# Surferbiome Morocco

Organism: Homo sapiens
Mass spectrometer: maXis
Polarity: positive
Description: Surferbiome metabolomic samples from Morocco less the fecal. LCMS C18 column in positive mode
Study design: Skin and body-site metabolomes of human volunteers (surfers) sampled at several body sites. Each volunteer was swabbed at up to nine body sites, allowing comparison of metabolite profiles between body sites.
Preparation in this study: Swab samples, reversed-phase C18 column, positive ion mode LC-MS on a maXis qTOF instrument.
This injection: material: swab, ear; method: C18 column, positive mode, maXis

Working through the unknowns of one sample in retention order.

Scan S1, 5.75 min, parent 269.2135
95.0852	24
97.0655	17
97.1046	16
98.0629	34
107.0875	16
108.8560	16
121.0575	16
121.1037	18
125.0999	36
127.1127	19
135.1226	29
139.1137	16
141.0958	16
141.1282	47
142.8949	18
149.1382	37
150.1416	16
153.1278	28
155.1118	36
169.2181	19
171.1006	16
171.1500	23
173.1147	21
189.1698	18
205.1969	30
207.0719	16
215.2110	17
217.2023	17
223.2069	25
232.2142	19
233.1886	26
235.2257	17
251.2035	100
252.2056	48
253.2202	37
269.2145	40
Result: Composition C16H29O3+; not identified further. Much of the strong signal is not assigned to this ion.

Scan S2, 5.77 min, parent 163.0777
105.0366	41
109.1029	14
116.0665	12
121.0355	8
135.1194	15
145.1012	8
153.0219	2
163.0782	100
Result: Composition C10H11O2+; not identified further. This scan alone may not settle the call.

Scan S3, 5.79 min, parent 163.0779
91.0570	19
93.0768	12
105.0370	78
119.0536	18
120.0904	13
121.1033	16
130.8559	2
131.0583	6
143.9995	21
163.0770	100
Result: Composition C10H11O2+; not identified further. This scan alone may not settle the call. Much of the strong signal is not assigned to this ion.

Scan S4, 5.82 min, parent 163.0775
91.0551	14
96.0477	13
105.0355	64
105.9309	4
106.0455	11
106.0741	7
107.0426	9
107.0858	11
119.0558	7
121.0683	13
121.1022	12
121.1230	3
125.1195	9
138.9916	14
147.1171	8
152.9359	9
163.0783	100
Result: Composition C10H11O2+; not identified further. This scan alone may not settle the call.

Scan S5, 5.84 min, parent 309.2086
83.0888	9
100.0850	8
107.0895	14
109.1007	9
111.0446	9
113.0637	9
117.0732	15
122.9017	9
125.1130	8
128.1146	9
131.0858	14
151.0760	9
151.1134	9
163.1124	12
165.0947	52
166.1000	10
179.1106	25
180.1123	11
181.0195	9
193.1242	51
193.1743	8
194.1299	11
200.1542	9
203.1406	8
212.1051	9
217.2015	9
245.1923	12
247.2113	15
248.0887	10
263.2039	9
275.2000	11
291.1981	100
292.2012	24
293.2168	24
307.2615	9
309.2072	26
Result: Composition C18H29O4+; not identified further.

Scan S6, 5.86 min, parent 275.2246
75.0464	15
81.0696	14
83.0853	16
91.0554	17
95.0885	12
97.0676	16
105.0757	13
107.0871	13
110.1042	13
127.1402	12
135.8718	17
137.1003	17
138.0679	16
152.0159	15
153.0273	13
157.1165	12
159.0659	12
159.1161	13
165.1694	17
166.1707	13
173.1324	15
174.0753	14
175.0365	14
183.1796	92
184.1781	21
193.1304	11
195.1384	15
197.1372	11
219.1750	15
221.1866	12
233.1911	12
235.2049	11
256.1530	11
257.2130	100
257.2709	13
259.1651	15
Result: A weak lead: MG 12:0, C15H30O4, [M+H]+. Much of the strong signal is not assigned to this ion.

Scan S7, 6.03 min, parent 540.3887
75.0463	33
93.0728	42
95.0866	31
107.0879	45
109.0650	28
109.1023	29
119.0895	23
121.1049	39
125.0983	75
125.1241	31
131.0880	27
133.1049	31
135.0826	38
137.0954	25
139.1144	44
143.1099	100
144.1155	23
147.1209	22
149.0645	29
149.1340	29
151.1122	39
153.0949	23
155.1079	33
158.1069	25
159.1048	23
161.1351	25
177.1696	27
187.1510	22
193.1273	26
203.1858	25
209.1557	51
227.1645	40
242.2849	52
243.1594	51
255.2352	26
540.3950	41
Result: Fragments with one fitting formula: 149.1340 C11H17+, 139.1144 C9H15O+, 107.0879 C8H11+, 95.0866 C7H11+, 75.0463 C3H7O2+. No confident formula. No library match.

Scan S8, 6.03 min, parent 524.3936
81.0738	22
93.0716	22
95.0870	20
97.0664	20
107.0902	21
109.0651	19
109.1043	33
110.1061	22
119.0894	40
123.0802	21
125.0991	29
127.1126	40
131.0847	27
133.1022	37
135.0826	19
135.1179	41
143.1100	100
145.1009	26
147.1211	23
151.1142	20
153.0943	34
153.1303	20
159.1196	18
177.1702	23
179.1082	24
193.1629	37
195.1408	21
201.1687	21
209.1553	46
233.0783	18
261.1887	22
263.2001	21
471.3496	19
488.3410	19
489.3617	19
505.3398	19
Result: Fragments with one fitting formula: 153.1303 C10H17O+, 95.0870 C7H11+, 93.0716 C7H9+. No confident formula. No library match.

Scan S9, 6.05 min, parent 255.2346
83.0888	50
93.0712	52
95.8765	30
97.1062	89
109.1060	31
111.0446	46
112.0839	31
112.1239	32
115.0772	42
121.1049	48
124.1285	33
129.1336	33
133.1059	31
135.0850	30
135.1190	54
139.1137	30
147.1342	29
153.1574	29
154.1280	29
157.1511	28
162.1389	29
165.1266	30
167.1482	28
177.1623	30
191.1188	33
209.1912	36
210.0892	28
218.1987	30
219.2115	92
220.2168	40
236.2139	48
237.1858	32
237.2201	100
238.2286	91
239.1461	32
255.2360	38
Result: Best ion formula, uncertain: C16H31O2+. Much of the strong signal is not assigned to this ion.

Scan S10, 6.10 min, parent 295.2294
81.0755	9
91.0547	13	C7H7+
93.0710	10	C7H9+
95.0868	20	C7H11+
97.1009	8	C7H13+
99.0818	25	C6H11O+
107.0892	29
111.0837	7
125.0998	8
133.1026	14	C10H13+
135.1207	23
137.1003	8
141.1281	13	C9H17O+
145.1016	9	C11H13+
149.1352	13	C11H17+
151.1117	18	C10H15O+
159.0834	9	C11H11O+
159.1160	16
161.1351	13	C12H17+
163.1151	13
171.1002	10
171.1143	8
171.1347	8
177.1290	14	C12H17O+
179.1476	71
180.1498	9
180.1729	9
181.1555	8
189.1178	13
242.2023	8
258.8706	8
259.2078	12	C18H27O+
277.2180	100	C18H29O2+
278.2223	20
279.2321	13
295.2296	21	C18H31O3+ precursor
Result: Ion C18H31O3+, likely [M+H]+ of C18H30O3; structure open.

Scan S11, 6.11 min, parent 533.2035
93.0694	2
99.0824	1
105.0356	20
109.1027	2
149.0629	5	C6H10FO3+
160.9908	3
163.0783	28
164.0825	4
179.0046	2
194.0911	2
197.0121	1
209.0668	2
240.0893	2
245.1416	2
249.1013	2
249.1609	2
272.0924	2
281.0896	2
301.1104	7
319.0486	2
323.0659	2
351.1462	2
359.0828	2
362.1303	100
363.1341	12
364.1291	4
381.1036	6
382.1006	2
399.1128	9
400.1119	2
503.1414	24
504.1420	8
505.1412	2
521.1479	4
530.3602	3
531.3660	8
Result: Best ion formula, uncertain: C26H26FN8O4+. This spectrum alone may not be enough to confirm it.
Structure candidates for C26H25FN8O4 [M+H]+, most likely first: C#CCN(Cc1cc2c(=O)[nH]c(C)nc2cc1C)c1ccc(C(=O)NC(CCc2nn[nH]n2)C(=O)O)c(F)c1: 0.50; none of these: 0.50

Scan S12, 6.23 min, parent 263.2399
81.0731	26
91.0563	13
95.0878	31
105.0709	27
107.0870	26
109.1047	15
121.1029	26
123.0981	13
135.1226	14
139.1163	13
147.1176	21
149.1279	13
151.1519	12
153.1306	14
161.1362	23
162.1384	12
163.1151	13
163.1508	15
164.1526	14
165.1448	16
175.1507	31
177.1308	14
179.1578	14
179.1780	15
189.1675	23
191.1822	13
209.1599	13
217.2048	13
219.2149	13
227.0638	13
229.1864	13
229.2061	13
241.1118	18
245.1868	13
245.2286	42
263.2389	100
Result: Composition C18H31O+; not identified further.

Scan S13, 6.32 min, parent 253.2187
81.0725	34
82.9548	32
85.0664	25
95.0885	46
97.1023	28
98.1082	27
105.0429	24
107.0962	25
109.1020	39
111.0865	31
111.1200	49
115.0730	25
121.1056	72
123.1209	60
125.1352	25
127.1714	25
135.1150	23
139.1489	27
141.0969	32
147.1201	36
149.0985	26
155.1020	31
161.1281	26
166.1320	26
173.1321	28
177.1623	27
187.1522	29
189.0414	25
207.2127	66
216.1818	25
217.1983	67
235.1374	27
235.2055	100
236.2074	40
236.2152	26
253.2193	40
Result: Composition C16H29O2+; not identified further. Much of the strong signal is not assigned to this ion.

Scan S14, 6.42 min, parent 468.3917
87.0469	6
89.0618	16
107.0943	7
109.1055	7
119.0908	7
121.0667	21	C8H9O+
124.0858	6
127.1132	10	C8H15O+
133.0901	42
144.0857	6
146.1011	6
149.0939	9
155.1030	7
159.1045	8	C8H15O3+
165.1268	11
177.1162	20
183.1144	7
192.1564	6
203.1833	7	C15H23+
209.1215	6
210.1198	6
221.1418	9	C10H21O5+
226.1211	7
228.2093	8
233.0847	6
268.1537	7
283.1802	18	C12H27O7+
284.1779	6
426.9858	7
430.3070	6
451.3009	8
451.3661	100	C24H51O7+
452.3694	35
453.3727	6
465.8080	6
468.3909	49	C24H54NO7+ precursor
Result: Composition C24H54NO7+; not identified further. Class: Organooxygen compounds. This scan alone may not settle the call.

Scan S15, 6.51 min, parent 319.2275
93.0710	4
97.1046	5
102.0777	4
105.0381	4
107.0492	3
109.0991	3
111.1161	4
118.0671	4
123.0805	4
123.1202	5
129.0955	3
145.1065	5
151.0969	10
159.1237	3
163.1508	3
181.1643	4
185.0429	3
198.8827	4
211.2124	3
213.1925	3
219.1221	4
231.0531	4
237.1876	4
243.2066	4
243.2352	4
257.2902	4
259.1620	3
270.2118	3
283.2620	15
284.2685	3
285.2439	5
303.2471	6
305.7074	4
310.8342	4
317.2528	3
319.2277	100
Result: Best ion formula, uncertain: C18H32NaO3+. This ion alone may not settle the call.

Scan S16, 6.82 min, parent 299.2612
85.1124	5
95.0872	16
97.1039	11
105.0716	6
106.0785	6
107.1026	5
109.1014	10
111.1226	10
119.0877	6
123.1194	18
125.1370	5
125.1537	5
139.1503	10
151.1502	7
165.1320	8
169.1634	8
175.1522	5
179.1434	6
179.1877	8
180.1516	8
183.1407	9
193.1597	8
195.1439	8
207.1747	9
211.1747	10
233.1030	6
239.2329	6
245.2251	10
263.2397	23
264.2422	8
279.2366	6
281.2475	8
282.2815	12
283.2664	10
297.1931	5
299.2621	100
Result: Best ion formula, uncertain: C18H35O3+.
